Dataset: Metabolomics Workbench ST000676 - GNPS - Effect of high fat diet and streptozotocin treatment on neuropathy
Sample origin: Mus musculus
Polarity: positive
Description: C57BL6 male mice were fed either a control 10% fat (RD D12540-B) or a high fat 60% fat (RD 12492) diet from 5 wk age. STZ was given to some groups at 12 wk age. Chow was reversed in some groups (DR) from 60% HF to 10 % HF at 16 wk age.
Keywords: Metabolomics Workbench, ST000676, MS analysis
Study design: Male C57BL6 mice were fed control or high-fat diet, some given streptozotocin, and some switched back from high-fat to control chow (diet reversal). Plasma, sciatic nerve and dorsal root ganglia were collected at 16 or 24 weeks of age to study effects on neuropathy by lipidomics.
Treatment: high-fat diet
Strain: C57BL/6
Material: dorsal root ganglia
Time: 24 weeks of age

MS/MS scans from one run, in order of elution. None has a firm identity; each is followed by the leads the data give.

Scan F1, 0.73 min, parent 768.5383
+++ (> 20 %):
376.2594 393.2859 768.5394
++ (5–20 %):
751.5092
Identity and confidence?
[2M+NH4]+ of C21H33N3O3; best candidate, uncertain: CC(C)(C)C(=O)Nc1cc(NC(=O)C(C)(C)C)cc(NC(=O)C(C)(C)C)c1. Another ion of the same compound would help confirm this. Estimated probability 0.57.
Peaks:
  376.2594 C21H34N3O3+
  393.2859 C21H37N4O3+
  751.5092 C42H67N6O6+ (loss of NH3)
  768.5394 C42H70N7O6+ (precursor)

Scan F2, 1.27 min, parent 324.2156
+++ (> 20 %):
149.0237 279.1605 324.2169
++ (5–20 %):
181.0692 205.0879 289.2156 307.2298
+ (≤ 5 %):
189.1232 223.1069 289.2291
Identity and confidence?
Ion formula C18H30NO4+; adduct and structure open. This scan alone may not settle the call. Estimated probability 0.96.
Peaks:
  149.0237 C8H5O3+
  279.1605 C16H23O4+ (loss of C2H7N)
  324.2169 C18H30NO4+ (precursor)

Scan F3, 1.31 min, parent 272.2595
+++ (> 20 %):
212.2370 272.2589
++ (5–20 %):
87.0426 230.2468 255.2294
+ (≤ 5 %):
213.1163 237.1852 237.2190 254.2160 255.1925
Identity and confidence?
[M+H]+ of C16H33NO2; a weak lead is N-dodecyl-N-(2-hydroxyethyl)acetamide, CCCCCCCCCCCCN(CCO)C(C)=O or something close to it. This scan alone may not settle the call. Estimated probability 0.52.
Chance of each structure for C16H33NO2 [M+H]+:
  N-dodecyl-N-(2-hydroxyethyl)acetamide, CCCCCCCCCCCCN(CCO)C(C)=O (0.52)
  none of these (0.48)
Peaks:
  212.2370 C14H30N+ (loss of C2H4O2)
  230.2468 C14H32NO+ (loss of C2H2O)
  272.2589 C16H34NO2+ (precursor)

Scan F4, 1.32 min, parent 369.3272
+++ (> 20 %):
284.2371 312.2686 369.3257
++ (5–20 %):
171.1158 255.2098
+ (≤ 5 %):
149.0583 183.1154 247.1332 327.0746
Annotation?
Likely formula C25H40N2 ([M+H]+, ion C25H41N2+). Estimated probability 0.88.
Peaks:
  171.1158 C13H15+
  255.2098 C19H27+
  284.2371 C20H30N+ (loss of C5H11N)
  312.2686 C22H34N+ (loss of C3H7N)
  369.3257 C25H41N2+ (precursor)

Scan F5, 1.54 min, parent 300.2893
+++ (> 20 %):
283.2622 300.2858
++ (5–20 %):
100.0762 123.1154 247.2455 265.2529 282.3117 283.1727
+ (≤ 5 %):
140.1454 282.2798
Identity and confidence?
Losses from the precursor: NH3 to 283.2622, H2O + NH3 to 265.2529. Low-mass fragments fit 100.0762 C5H10NO+.

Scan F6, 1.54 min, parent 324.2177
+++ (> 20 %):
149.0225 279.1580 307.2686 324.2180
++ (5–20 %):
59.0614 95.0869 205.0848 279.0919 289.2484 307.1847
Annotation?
Ion formula probably C18H30NO4+. Likely class: Benzene and substituted derivatives. Estimated probability 0.54.
Peaks:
  149.0225 C8H5O3+
  279.1580 C16H23O4+ (loss of C2H7N)
  324.2180 C18H30NO4+ (precursor)

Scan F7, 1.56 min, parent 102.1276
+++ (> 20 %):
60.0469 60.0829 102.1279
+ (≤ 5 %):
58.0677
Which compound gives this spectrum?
Ion formula probably C6H16N+.

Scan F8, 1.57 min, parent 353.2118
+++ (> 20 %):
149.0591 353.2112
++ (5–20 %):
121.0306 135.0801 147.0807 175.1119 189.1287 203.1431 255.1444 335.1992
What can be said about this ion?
Likely formula C23H28O3 ([M+H]+, ion C23H29O3+). Estimated probability 0.70.
Chance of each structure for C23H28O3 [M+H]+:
  COc1ccc(C2(c3ccc(OC(C)=O)cc3)CC(C)CC(C)C2)cc1 (0.34)
  COc1ccc(C2(c3ccc(OC(C)=O)cc3)CCCC(C)(C)C2)cc1 (0.09)
  COc1ccc(C2(c3ccc(OC(C)=O)cc3)CC(C)(C)CC2C)cc1 (0.09)
  [4-[1-(4-methoxyphenyl)cyclooctyl]phenyl] acetate, COc1ccc(C2(c3ccc(OC(C)=O)cc3)CCCCCCC2)cc1 (0.06)
  [4-[3-ethyl-1-(4-methoxyphenyl)cyclohexyl]phenyl] acetate, CCC1CCCC(c2ccc(OC)cc2)(c2ccc(OC(C)=O)cc2)C1 (0.04)
  none of these (0.38)
Peaks:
  135.0801 C9H11O+
  147.0807 C10H11O+
  149.0591 C9H9O2+
  175.1119 C12H15O+
  189.1287 C13H17O+
  203.1431 C14H19O+
  335.1992 C23H27O2+ (loss of H2O)
  353.2112 C23H29O3+ (precursor)

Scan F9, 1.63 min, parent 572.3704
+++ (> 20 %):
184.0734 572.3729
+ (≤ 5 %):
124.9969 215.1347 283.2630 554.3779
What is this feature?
Likely the lipid LPC 22:4 (C30H54NO7P, [M+H]+). Estimated probability 0.77.
Peaks:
  184.0734 C5H15NO4P+
  283.2630 C18H35O2+
  572.3729 C30H55NO7P+ (precursor)

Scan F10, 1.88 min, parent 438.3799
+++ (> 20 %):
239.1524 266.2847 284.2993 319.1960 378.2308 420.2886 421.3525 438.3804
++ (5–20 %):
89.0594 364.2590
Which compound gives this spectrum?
Ion formula C23H52NO6+; adduct and structure open. This scan alone may not settle the call.

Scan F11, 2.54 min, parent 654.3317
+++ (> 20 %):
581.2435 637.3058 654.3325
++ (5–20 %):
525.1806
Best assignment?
Ion formula probably C33H54NO8P2+. Estimated probability 0.51.
Chance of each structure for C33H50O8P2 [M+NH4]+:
  CC(C)(C)c1ccc(OP2(=O)OCC3(CO2)COP(=O)(Oc2ccc(C(C)(C)C)cc2C(C)(C)C)OC3)c(C(C)(C)C)c1 (0.38)
  none of these (0.62)
Peaks:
  525.1806 C25H35O8P2+
  581.2435 C29H43O8P2+ (loss of C4H11N)
  637.3058 C33H51O8P2+ (loss of NH3)
  654.3325 C33H54NO8P2+ (precursor)

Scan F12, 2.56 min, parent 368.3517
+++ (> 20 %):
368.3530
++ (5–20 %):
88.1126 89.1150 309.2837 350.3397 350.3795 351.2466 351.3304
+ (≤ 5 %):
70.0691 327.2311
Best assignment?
Ion formula C23H46NO2+; adduct and structure open.

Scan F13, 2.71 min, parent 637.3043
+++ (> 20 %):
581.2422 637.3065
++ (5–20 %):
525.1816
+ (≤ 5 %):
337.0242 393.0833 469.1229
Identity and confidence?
Ion formula probably C33H51O8P2+. Another ion of the same compound would help confirm this. Estimated probability 0.74.
Peaks:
  525.1816 C25H35O8P2+
  581.2422 C29H43O8P2+ (loss of C4H8)
  637.3065 C33H51O8P2+ (precursor)

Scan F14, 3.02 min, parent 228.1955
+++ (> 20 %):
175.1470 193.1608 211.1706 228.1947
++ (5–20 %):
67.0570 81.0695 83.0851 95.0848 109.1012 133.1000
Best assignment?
Ion formula C13H26NO2+; adduct and structure open. This scan alone may not settle the call. Estimated probability 0.98.
Peaks:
  81.0695 C6H9+
  83.0851 C6H11+
  95.0848 C7H11+
  109.1012 C8H13+
  175.1470 C13H19+ (loss of 2 H2O + NH3)
  211.1706 C13H23O2+ (loss of NH3)
  228.1947 C13H26NO2+ (precursor)

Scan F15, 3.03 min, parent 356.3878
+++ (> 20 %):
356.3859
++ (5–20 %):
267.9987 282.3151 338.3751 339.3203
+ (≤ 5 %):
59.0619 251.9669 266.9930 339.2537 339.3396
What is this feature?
Ion formula probably C23H50NO+.

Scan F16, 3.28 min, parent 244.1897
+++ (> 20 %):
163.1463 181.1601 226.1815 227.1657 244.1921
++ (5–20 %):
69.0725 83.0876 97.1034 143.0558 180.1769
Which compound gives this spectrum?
Ion formula C13H26NO3+; adduct and structure open. This scan alone may not settle the call.

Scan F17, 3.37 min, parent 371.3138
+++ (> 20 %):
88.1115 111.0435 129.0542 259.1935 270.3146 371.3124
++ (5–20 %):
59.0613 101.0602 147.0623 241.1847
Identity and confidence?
Low-mass fragments fit 101.0602 C5H9O2+, 88.1115 C5H14N+, 59.0613 C2H7N2+.

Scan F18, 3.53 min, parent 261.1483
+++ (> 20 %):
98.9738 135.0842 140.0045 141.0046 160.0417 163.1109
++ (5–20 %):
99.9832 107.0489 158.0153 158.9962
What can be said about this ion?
Ion formula probably C16H21O3+. Another ion of the same compound would help confirm this.

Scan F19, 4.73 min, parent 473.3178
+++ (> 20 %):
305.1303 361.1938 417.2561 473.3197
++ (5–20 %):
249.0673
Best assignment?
Ion formula probably C29H46O3P+. Estimated probability 0.72.
Chance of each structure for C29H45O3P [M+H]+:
  CC(C)(C)c1ccc(OP(C)(=O)Oc2ccc(C(C)(C)C)cc2C(C)(C)C)c(C(C)(C)C)c1 (0.30)
  bis(2,4-ditert-butylphenyl) methyl phosphite, COP(Oc1ccc(C(C)(C)C)cc1C(C)(C)C)Oc1ccc(C(C)(C)C)cc1C(C)(C)C (0.11)
  Cc1cc(C(C)(C)C)c(OP(O)Oc2ccc(C(C)(C)C)cc2C(C)(C)C)c(C(C)(C)C)c1 (0.04)
  Cc1cc(C(C)(C)C)cc(C(C)(C)C)c1OP(O)Oc1ccc(C(C)(C)C)cc1C(C)(C)C (0.03)
  none of these (0.52)
Peaks:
  249.0673 C13H14O3P+
  305.1303 C17H22O3P+
  361.1938 C21H30O3P+
  417.2561 C25H38O3P+ (loss of C4H8)
  473.3197 C29H46O3P+ (precursor)

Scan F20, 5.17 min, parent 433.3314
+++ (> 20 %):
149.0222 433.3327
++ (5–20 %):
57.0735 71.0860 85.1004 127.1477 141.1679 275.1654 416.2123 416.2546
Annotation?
Likely formula C27H44O4 ([M+H]+, ion C27H45O4+). Estimated probability 0.97.
Chance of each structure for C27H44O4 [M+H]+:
  2-O-decyl 1-O-nonyl benzene-1,2-dicarboxylate, CCCCCCCCCCOC(=O)c1ccccc1C(=O)OCCCCCCCCC (0.30)
  CC(C)CCCCCCCOC(=O)c1ccccc1C(=O)OCCCCCCC(C)C (0.03)
  CC(CCCOC(=O)c1ccccc1C(=O)OCCC(C)CC(C)(C)C)CC(C)(C)C (in silico) (0.03)
  none of these (0.64)
Peaks:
  71.0860 C5H11+
  85.1004 C6H13+
  127.1477 C9H19+
  149.0222 C8H5O3+
  275.1654 C17H23O3+
  433.3327 C27H45O4+ (precursor)

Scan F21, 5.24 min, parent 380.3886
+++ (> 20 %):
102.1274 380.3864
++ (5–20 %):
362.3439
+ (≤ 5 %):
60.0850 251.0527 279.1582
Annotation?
Low-mass fragments fit 102.1274 C6H16N+. Tentative formulas, best first: C25H50NO+ (score 0.35, explains 32%).

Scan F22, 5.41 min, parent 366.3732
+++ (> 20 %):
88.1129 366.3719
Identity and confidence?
[M+H]+ of C24H47NO; a weak lead is N-pentylnonadec-9-enamide, CCCCCCCCCC=CCCCCCCCC(=O)NCCCCC or something close to it. Estimated probability 0.51.
Chance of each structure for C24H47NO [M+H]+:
  N-pentylnonadec-9-enamide, CCCCCCCCCC=CCCCCCCCC(=O)NCCCCC (0.16)
  none of these (0.84)
Peaks:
  88.1129 C5H14N+
  366.3719 C24H48NO+ (precursor)

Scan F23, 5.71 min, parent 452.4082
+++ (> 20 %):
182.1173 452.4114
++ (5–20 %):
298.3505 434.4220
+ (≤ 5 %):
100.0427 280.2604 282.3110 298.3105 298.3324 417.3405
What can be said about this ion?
Likely formula C28H53NO3 ([M+H]+, ion C28H54NO3+). This scan alone may not settle the call. Estimated probability 0.72.
Chance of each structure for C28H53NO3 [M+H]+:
  CCCCCCCCCCCCCCCCCCOC(=O)CCC(=O)NC1CCCCC1 (in silico) (0.15)
  none of these (0.85)
Peaks:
  182.1173 C10H16NO2+
  298.3105 C19H40NO+
  452.4114 C28H54NO3+ (precursor)

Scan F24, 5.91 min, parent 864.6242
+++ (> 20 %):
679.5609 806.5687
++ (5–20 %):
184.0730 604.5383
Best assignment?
Ion formula probably C46H88NO13+. The selected precursor is its M+2 isotope peak.

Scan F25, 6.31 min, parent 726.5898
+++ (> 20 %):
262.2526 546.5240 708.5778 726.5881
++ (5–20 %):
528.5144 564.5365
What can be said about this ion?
A weak lead: HexCer 36:2;O2, C42H79NO8, [M+H]+. Estimated probability 0.63.
Peaks:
  262.2526 C18H32N+
  528.5144 C36H66NO+
  546.5240 C36H68NO2+
  564.5365 C36H70NO3+
  708.5778 C42H78NO7+ (loss of H2O)
  726.5881 C42H80NO8+ (precursor)

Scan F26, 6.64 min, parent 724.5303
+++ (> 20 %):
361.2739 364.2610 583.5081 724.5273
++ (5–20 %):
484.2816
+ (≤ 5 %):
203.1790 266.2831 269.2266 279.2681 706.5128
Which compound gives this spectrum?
A weak lead: PE O-36:5, C41H74NO7P, [M+H]+. Estimated probability 0.59.
Peaks:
  203.1790 C15H23+
  266.2831 C18H36N+
  269.2266 C20H29+
  279.2681 C19H35O+
  361.2739 C23H37O3+
  484.2816 C25H43NO6P+
  583.5081 C39H67O3+
  706.5128 C41H73NO6P+ (loss of H2O)
  724.5273 C41H75NO7P+ (precursor)

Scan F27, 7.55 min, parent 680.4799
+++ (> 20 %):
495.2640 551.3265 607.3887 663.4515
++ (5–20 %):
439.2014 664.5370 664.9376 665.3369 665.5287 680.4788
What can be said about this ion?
[M+NH4]+ of C42H63O4P; best candidate, uncertain: Tris(2,4-di-tert-butylphenyl)phosphate, CC(C)(C)c1ccc(OP(=O)(Oc2ccc(C(C)(C)C)cc2C(C)(C)C)Oc2ccc(C(C)(C)C)cc2C(C)(C)C)c(C(C)(C)C)c1. Likely class: Organic phosphoric acids and derivatives. Estimated probability 0.60.
Chance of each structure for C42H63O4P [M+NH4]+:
  Tris(2,4-di-tert-butylphenyl)phosphate, CC(C)(C)c1ccc(OP(=O)(Oc2ccc(C(C)(C)C)cc2C(C)(C)C)Oc2ccc(C(C)(C)C)cc2C(C)(C)C)c(C(C)(C)C)c1 (0.60)
  tris(3,5-ditert-butylphenyl) phosphate, CC(C)(C)c1cc(OP(=O)(Oc2cc(C(C)(C)C)cc(C(C)(C)C)c2)Oc2cc(C(C)(C)C)cc(C(C)(C)C)c2)cc(C(C)(C)C)c1 (0.04)
  none of these (0.36)
Peaks:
  439.2014 C26H32O4P+
  495.2640 C30H40O4P+
  551.3265 C34H48O4P+
  607.3887 C38H56O4P+ (loss of C4H11N)
  663.4515 C42H64O4P+ (loss of NH3)
  680.4788 C42H67NO4P+ (precursor)

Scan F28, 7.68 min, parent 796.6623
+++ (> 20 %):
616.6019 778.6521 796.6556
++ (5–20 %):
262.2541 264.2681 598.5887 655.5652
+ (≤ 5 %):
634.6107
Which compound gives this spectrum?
Losses from the precursor: H2O to 778.6521, C6H12O6 to 616.6019.

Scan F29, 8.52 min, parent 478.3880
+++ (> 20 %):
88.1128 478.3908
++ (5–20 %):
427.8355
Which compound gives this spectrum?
Ion formula probably C29H52NO4+. Estimated probability 0.83.
Peaks:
  88.1128 C5H14N+
  478.3908 C29H52NO4+ (precursor)

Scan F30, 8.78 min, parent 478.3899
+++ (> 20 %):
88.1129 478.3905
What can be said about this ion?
Ion formula probably C29H52NO4+. Estimated probability 0.67.
Peaks:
  88.1129 C5H14N+
  478.3905 C29H52NO4+ (precursor)
